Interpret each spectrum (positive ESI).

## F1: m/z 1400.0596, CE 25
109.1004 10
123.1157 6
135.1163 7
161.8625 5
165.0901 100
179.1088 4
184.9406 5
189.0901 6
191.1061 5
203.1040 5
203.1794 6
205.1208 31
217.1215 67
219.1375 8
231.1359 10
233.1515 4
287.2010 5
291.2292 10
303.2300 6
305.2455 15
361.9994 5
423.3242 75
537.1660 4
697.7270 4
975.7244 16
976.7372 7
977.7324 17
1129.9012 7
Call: No confident match or formula. RT 28.4 min.

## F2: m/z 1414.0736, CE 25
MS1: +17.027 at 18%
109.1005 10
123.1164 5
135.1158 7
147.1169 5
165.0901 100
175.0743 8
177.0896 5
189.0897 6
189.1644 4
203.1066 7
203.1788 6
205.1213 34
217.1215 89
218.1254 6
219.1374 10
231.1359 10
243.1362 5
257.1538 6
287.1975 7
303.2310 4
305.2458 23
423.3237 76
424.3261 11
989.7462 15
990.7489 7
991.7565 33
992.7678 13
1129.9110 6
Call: Unassigned. RT 28.4 min.

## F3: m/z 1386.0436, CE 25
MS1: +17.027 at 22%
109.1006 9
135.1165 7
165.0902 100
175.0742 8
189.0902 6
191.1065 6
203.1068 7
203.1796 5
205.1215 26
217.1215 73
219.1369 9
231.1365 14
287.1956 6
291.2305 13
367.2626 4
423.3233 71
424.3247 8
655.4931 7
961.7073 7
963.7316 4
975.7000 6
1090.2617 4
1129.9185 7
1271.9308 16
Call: Unknown. RT 28.3 min.

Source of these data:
Source: Hevea guianensis
MS platform: Thermo LTQ XL
Study design: Latex lipidomes of six Hevea species and varieties were compared to find lipid differences that may underlie latex properties. H. brasiliensis was compared with related Hevea species, using three biological replicates per sample.
Run details: material: latex; method: positive mode, reversed phase C18; chromatography: Reversed phase; CERI L-column3 C18 Metal-Free column (100 x 2mm, 2µm)
Data set: Comprehensive lipidomic analysis of six Hevea species and varieties related to latex biosynthesis
